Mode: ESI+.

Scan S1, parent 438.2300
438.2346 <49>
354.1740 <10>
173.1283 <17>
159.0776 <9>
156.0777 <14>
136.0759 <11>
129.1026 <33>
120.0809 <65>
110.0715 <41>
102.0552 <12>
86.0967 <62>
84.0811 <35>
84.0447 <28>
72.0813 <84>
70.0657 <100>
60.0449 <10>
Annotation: Likely formula C18H33N5O6 ([M+Na]+, ion C18H33N5NaO6+). Retention 1.3 min.
Peaks: m/z 60.0449 C2H6NO+; m/z 70.0657 C4H8N+; m/z 72.0813 C4H10N+; m/z 84.0447 C4H6NO+; m/z 84.0811 C5H10N+; m/z 86.0967 C5H12N+; m/z 102.0552 C4H8NO2+; m/z 110.0715 C5H8N3+; m/z 120.0809 C8H10N+; m/z 136.0759 C8H10NO+; m/z 173.1283 C8H17N2O2+; m/z 354.1740 C13H25N5NaO5+ (loss of C5H8O); m/z 438.2346 precursor

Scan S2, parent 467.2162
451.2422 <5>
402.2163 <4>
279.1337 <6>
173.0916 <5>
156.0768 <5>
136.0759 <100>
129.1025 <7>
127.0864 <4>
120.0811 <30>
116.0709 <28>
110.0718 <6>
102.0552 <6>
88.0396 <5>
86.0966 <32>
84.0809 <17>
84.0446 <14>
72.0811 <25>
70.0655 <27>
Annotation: Fragments with one fitting formula: 136.0759 C8H10NO+, 120.0811 C8H10N+, 116.0709 C5H10NO2+, 110.0718 C5H8N3+, 102.0552 C4H8NO2+, 86.0966 C5H12N+, 84.0809 C5H10N+, 84.0446 C4H6NO+, 72.0811 C4H10N+, 70.0655 C4H8N+. Retention 1.3 min.

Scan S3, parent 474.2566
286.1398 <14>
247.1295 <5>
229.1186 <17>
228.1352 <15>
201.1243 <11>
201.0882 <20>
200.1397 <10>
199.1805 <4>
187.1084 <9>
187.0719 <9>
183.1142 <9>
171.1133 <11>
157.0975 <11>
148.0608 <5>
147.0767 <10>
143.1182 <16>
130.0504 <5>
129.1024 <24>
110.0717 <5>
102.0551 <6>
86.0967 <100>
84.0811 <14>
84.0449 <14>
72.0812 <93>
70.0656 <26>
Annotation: Likely formula C20H35N5O8 ([M+H]+, ion C20H36N5O8+). A better scan would help confirm this. Retention 1.4 min.
Peaks: m/z 70.0656 C4H8N+; m/z 72.0812 C4H10N+; m/z 84.0449 C4H6NO+; m/z 84.0811 C5H10N+; m/z 86.0967 C5H12N+; m/z 102.0551 C4H8NO2+; m/z 110.0717 C5H8N3+; m/z 130.0504 C5H8NO3+; m/z 143.1182 C7H15N2O+; m/z 147.0767 C5H11N2O3+; m/z 148.0608 C5H10NO4+; m/z 157.0975 C7H13N2O2+; m/z 171.1133 C8H15N2O2+; m/z 187.0719 C7H11N2O4+; m/z 187.1084 C8H15N2O3+; m/z 199.1805 C11H23N2O+; m/z 200.1397 C9H18N3O2+; m/z 201.0882 C8H13N2O4+; m/z 201.1243 C9H17N2O3+; m/z 228.1352 C10H18N3O3+; m/z 229.1186 C10H17N2O4+; m/z 247.1295 C10H19N2O5+; m/z 286.1398 C12H20N3O5+ (loss of C8H16N2O3)

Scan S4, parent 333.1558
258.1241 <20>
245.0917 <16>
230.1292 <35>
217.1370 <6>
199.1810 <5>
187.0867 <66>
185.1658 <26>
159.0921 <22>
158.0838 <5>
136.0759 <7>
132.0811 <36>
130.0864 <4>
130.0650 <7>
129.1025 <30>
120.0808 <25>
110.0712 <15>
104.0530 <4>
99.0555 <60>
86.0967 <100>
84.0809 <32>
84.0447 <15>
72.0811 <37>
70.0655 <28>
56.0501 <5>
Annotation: [M+H]+ of C16H20N4O4; probably CC(N)C(=O)NC(Cc1c[nH]c2ccccc12)C(=O)NCC(=O)O or a near isomer. Retention 1.3 min.
Structure candidates for C16H20N4O4 [M+H]+, most likely first: CC(N)C(=O)NC(Cc1c[nH]c2ccccc12)C(=O)NCC(=O)O (74%); none of these (26%)
Peaks: m/z 56.0501 C3H6N+; m/z 70.0655 C4H8N+; m/z 72.0811 C4H10N+; m/z 84.0447 C4H6NO+; m/z 84.0809 C5H10N+; m/z 86.0967 C5H12N+; m/z 99.0555 C4H7N2O+; m/z 110.0712 C5H8N3+; m/z 120.0808 C8H10N+; m/z 130.0650 C9H8N+; m/z 130.0864 C6H12NO2+; m/z 132.0811 C9H10N+; m/z 136.0759 C8H10NO+ (loss of C8H11N3O3); m/z 159.0921 C10H11N2+ (loss of C6H10N2O4); m/z 187.0867 C11H11N2O+ (loss of C5H10N2O3); m/z 230.1292 C13H16N3O+ (loss of C3H5NO3); m/z 245.0917 C13H13N2O3+ (loss of C3H8N2O); m/z 258.1241 C14H16N3O2+ (loss of C2H5NO2)

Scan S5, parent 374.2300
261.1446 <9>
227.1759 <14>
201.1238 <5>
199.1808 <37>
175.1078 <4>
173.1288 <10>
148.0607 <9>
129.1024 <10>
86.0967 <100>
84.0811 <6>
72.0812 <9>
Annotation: [M+H]+ of C17H31N3O6; a weak lead is Ile-Ile-Glu, CCC(C)C(N)C(=O)NC(C(=O)NC(CCC(=O)O)C(=O)O)C(C)CC or something close to it. Retention 1.4 min.
Structure candidates for C17H31N3O6 [M+H]+, most likely first: Ile-Ile-Glu, CCC(C)C(N)C(=O)NC(C(=O)NC(CCC(=O)O)C(=O)O)C(C)CC (16%); Leu-Leu-Glu, CC(C)CC(N)C(=O)NC(CC(C)C)C(=O)NC(CCC(=O)O)C(=O)O (10%); Ile-Leu-Glu, CCC(C)C(N)C(=O)NC(CC(C)C)C(=O)NC(CCC(=O)O)C(=O)O (7%); Leu-Ile-Glu, CCC(C)C(NC(=O)C(N)CC(C)C)C(=O)NC(CCC(=O)O)C(=O)O (5%); none of these (62%)
Peaks: m/z 72.0812 C4H10N+; m/z 84.0811 C5H10N+; m/z 86.0967 C5H12N+; m/z 148.0607 C5H10NO4+; m/z 173.1288 C8H17N2O2+; m/z 175.1078 C7H15N2O3+ (loss of C10H17NO3); m/z 199.1808 C11H23N2O+ (loss of C6H9NO5); m/z 201.1238 C9H17N2O3+ (loss of C8H15NO3); m/z 227.1759 C12H23N2O2+ (loss of C5H9NO4); m/z 261.1446 C11H21N2O5+ (loss of C6H11NO)

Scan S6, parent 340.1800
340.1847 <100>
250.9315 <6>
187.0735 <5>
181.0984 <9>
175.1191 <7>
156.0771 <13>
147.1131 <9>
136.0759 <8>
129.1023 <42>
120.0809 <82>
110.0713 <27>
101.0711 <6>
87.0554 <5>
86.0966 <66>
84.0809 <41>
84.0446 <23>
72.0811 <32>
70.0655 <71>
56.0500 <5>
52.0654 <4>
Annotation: Ranked ion formulas (unconfirmed): C15H26N5O2S+ (score 0.56, explains 88%). If right, neutral C15H25N5O2S, [M+H]+. If C15H26N5O2S+: fragment formulas: 181.0984 C9H13N2O2+, 175.1191 C6H15N4O2+, 156.0771 C6H10N3O2+, 147.1131 C6H15N2O2+, 136.0759 C8H10NO+, 120.0809 C8H10N+, 110.0713 C5H8N3+, 101.0711 C4H9N2O+, 87.0554 C3H7N2O+, 86.0966 C5H12N+, 84.0809 C5H10N+, 84.0446 C4H6NO+, 72.0811 C4H10N+, 70.0655 C4H8N+, 56.0500 C3H6N+. Retention 1.3 min.

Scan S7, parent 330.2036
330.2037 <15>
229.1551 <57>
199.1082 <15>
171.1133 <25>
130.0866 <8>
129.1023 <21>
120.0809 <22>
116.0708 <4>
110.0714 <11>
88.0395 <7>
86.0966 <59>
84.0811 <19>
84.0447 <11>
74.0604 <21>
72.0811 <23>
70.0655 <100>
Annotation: Likely formula C15H27N3O5 ([M+H]+, ion C15H28N3O5+). Likely class: Carboxylic acids and derivatives. Retention 1.3 min.
Structure candidates for C15H27N3O5 [M+H]+, most likely first: Thr-Ile-Pro, CCC(C)C(NC(=O)C(N)C(C)O)C(=O)N1CCCC1C(=O)O (18%); Thr-Pro-Ile, CCC(C)C(NC(=O)C1CCCN1C(=O)C(N)C(C)O)C(=O)O (4%); none of these (78%)
Peaks: m/z 70.0655 C4H8N+; m/z 72.0811 C4H10N+; m/z 74.0604 C3H8NO+; m/z 84.0447 C4H6NO+; m/z 84.0811 C5H10N+; m/z 86.0966 C5H12N+; m/z 88.0395 C3H6NO2+; m/z 110.0714 C5H8N3+; m/z 116.0708 C5H10NO2+; m/z 120.0809 C8H10N+; m/z 130.0866 C6H12NO2+; m/z 171.1133 C8H15N2O2+ (loss of C7H13NO3); m/z 199.1082 C9H15N2O3+ (loss of C6H13NO2); m/z 229.1551 C11H21N2O3+ (loss of C4H7NO2); m/z 330.2037 precursor

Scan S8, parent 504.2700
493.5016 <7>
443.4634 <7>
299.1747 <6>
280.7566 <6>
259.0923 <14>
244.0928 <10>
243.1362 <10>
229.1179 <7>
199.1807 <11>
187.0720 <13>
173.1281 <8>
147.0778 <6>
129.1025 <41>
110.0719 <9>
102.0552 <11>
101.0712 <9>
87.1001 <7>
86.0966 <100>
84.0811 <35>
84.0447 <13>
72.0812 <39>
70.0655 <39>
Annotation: Fragments with one fitting formula: 102.0552 C4H8NO2+, 101.0712 C4H9N2O+, 86.0966 C5H12N+, 84.0811 C5H10N+, 84.0447 C4H6NO+, 72.0812 C4H10N+, 70.0655 C4H8N+. Ranked ion formulas (unconfirmed): C26H38N3O7+ (score 0.29, explains 87%). Retention 1.4 min.

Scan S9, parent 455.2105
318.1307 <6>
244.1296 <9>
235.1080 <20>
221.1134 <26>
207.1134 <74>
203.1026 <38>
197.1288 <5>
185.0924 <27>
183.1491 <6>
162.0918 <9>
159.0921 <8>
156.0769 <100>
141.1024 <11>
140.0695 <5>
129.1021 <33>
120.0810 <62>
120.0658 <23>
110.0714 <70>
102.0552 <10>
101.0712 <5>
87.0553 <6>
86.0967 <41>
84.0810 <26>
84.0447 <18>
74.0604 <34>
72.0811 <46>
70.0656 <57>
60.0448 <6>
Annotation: Tentative composition C18H32N4NaO8+. Another ion of the same compound would help confirm this. Retention 1.2 min.
Peaks: m/z 60.0448 C2H6NO+; m/z 70.0656 C4H8N+; m/z 72.0811 C4H10N+; m/z 74.0604 C3H8NO+; m/z 84.0447 C4H6NO+; m/z 84.0810 C5H10N+; m/z 86.0967 C5H12N+; m/z 87.0553 C3H7N2O+; m/z 101.0712 C4H9N2O+; m/z 102.0552 C4H8NO2+; m/z 110.0714 C5H8N3+; m/z 120.0658 C4H10NO3+; m/z 120.0810 C8H10N+; m/z 141.1024 C7H13N2O+; m/z 156.0769 C6H10N3O2+; m/z 159.0921 C10H11N2+; m/z 162.0918 C10H12NO+; m/z 183.1491 C10H19N2O+; m/z 185.0924 C8H13N2O3+; m/z 197.1288 C10H17N2O2+; m/z 203.1026 C8H15N2O4+; m/z 207.1134 C11H15N2O2+; m/z 221.1134 C8H17N2O5+; m/z 235.1080 C12H15N2O3+; m/z 244.1296 C10H18N3O4+

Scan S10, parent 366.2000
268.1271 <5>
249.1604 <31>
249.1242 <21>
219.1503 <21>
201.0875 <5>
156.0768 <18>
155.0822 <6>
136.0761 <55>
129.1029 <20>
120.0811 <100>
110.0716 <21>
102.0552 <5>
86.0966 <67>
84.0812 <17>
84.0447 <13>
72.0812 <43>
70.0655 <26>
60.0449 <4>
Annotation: Tentative composition C16H29N3NaO5+. Another ion of the same compound would help confirm this. Retention 1.4 min.
Peaks: m/z 60.0449 C2H6NO+; m/z 70.0655 C4H8N+; m/z 72.0812 C4H10N+; m/z 84.0447 C4H6NO+; m/z 84.0812 C5H10N+; m/z 86.0966 C5H12N+; m/z 102.0552 C4H8NO2+; m/z 110.0716 C5H8N3+; m/z 120.0811 C8H10N+; m/z 136.0761 C8H10NO+; m/z 155.0822 C7H11N2O2+; m/z 156.0768 C6H10N3O2+; m/z 201.0875 C8H13N2O4+ (loss of C8H16NNaO); m/z 219.1503 C13H19N2O+ (loss of C3H10NNaO4); m/z 249.1242 C13H17N2O3+ (loss of C3H12NNaO2); m/z 249.1604 C14H21N2O2+ (loss of C2H8NNaO3); m/z 268.1271 C10H19N3NaO4+ (loss of C6H10O)

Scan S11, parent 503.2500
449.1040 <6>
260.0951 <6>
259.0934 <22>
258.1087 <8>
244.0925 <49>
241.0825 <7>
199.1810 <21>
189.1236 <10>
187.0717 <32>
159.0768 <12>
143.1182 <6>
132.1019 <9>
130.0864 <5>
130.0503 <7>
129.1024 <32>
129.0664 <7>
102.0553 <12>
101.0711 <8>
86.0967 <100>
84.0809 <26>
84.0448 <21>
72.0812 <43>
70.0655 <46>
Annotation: Fragments with one fitting formula: 159.0768 C6H11N2O3+, 143.1182 C7H15N2O+, 132.1019 C6H14NO2+, 130.0503 C5H8NO3+, 129.0664 C5H9N2O2+, 102.0553 C4H8NO2+, 101.0711 C4H9N2O+, 86.0967 C5H12N+, 84.0809 C5H10N+, 84.0448 C4H6NO+, 72.0812 C4H10N+, 70.0655 C4H8N+. Ranked ion formulas (unconfirmed): C25H35N4O7+ (score 0.24, explains 100%). Retention 1.4 min.

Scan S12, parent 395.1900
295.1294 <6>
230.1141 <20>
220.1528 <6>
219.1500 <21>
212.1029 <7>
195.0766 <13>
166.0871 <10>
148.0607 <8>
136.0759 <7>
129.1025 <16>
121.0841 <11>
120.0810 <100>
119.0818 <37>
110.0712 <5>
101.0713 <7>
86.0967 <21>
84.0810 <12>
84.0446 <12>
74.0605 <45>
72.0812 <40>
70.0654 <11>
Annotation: [2M+Na]+ of C8H14N2O3; a weak lead is H-pro-ala-oh, CC(NC(=O)C1CCCN1)C(=O)O or something close to it. Another ion of the same compound would help confirm this. Retention 1.3 min.
Peaks: m/z 70.0654 C4H8N+; m/z 72.0812 C4H10N+; m/z 74.0605 C3H8NO+; m/z 84.0446 C4H6NO+; m/z 84.0810 C5H10N+; m/z 86.0967 C5H12N+; m/z 101.0713 C4H9N2O+; m/z 110.0712 C5H8N3+; m/z 119.0818 C4H11N2O2+; m/z 120.0810 C8H10N+; m/z 136.0759 C8H10NO+; m/z 148.0607 C5H10NO4+; m/z 166.0871 C9H12NO2+; m/z 195.0766 C9H11N2O3+; m/z 212.1029 C9H14N3O3+ (loss of C7H14NNaO3); m/z 219.1500 C13H19N2O+ (loss of C3H9N2NaO5); m/z 230.1141 C9H16N3O4+ (loss of C7H12NNaO2); m/z 295.1294 C14H19N2O5+ (loss of C2H9N2NaO)

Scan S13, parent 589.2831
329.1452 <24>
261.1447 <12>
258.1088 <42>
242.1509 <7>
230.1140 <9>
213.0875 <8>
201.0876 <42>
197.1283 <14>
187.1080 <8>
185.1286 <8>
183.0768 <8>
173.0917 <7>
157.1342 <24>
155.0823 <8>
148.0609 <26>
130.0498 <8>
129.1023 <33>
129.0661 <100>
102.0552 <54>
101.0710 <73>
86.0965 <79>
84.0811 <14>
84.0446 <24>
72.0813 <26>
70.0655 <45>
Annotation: Likely formula C24H40N6O11 ([M+H]+, ion C24H41N6O11+). Likely class: Carboxylic acids and derivatives. Retention 1.2 min.
Peaks: m/z 70.0655 C4H8N+; m/z 72.0813 C4H10N+; m/z 84.0446 C4H6NO+; m/z 84.0811 C5H10N+; m/z 86.0965 C5H12N+; m/z 101.0710 C4H9N2O+; m/z 102.0552 C4H8NO2+; m/z 129.0661 C5H9N2O2+; m/z 130.0498 C5H8NO3+; m/z 148.0609 C5H10NO4+; m/z 155.0823 C7H11N2O2+; m/z 157.1342 C8H17N2O+; m/z 173.0917 C7H13N2O3+; m/z 183.0768 C8H11N2O3+; m/z 185.1286 C9H17N2O2+; m/z 187.1080 C8H15N2O3+; m/z 197.1283 C10H17N2O2+; m/z 201.0876 C8H13N2O4+; m/z 213.0875 C9H13N2O4+; m/z 230.1140 C9H16N3O4+; m/z 242.1509 C11H20N3O3+; m/z 258.1088 C10H16N3O5+; m/z 261.1447 C11H21N2O5+

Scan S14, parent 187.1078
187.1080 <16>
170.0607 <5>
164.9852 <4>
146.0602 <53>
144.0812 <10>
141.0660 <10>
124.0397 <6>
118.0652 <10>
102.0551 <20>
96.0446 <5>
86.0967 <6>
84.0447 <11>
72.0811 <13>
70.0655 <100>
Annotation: [M+H]+ of C8H14N2O3; a weak lead is H-pro-ala-oh, CC(NC(=O)C1CCCN1)C(=O)O or something close to it. Likely class: Carboxylic acids and derivatives. Retention 1.2 min.
Structure candidates for C8H14N2O3 [M+H]+, most likely first: H-pro-ala-oh, CC(NC(=O)C1CCCN1)C(=O)O (62%); none of these (38%)
Peaks: m/z 70.0655 C4H8N+ (loss of C4H7NO3); m/z 72.0811 C4H10N+ (loss of C4H5NO3); m/z 84.0447 C4H6NO+ (loss of C4H9NO2); m/z 86.0967 C5H12N+ (loss of C3H3NO3); m/z 96.0446 C5H6NO+ (loss of C3H9NO2); m/z 102.0551 C4H8NO2+ (loss of C4H7NO); m/z 124.0397 C6H6NO2+ (loss of C2H9NO); m/z 141.0660 C6H9N2O2+ (loss of C2H6O); m/z 187.1080 precursor

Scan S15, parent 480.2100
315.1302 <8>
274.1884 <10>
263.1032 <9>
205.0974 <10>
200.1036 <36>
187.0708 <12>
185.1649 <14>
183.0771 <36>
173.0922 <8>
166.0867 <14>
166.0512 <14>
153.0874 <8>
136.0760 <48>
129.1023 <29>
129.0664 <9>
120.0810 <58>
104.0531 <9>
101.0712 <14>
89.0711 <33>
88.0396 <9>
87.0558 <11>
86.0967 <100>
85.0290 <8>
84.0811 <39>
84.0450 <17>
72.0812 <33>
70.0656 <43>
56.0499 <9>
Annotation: Tentative composition C21H30N5O8+. Retention 1.4 min.
Peaks: m/z 56.0499 C3H6N+; m/z 70.0656 C4H8N+; m/z 72.0812 C4H10N+; m/z 84.0450 C4H6NO+; m/z 84.0811 C5H10N+; m/z 85.0290 C4H5O2+; m/z 86.0967 C5H12N+; m/z 87.0558 C3H7N2O+; m/z 88.0396 C3H6NO2+; m/z 89.0711 C3H9N2O+; m/z 101.0712 C4H9N2O+; m/z 120.0810 C8H10N+; m/z 129.0664 C5H9N2O2+; m/z 136.0760 C8H10NO+; m/z 153.0874 C4H13N2O4+; m/z 166.0867 C9H12NO2+; m/z 173.0922 C7H13N2O3+; m/z 183.0771 C8H11N2O3+; m/z 185.1649 C10H21N2O+; m/z 187.0708 C7H11N2O4+; m/z 200.1036 C8H14N3O3+; m/z 205.0974 C11H13N2O2+; m/z 263.1032 C13H15N2O4+; m/z 274.1884 C11H24N5O3+; m/z 315.1302 C12H19N4O6+ (loss of C9H11NO2)

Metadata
Sample origin: Mus musculus
MS platform: Q Exactive
Study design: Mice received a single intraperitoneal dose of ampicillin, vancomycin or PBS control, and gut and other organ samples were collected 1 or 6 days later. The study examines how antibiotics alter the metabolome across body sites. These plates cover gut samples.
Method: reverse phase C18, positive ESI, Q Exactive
Extract: methanol-water (1:1)
Title: ABX 3D Mouse Plates 1-16
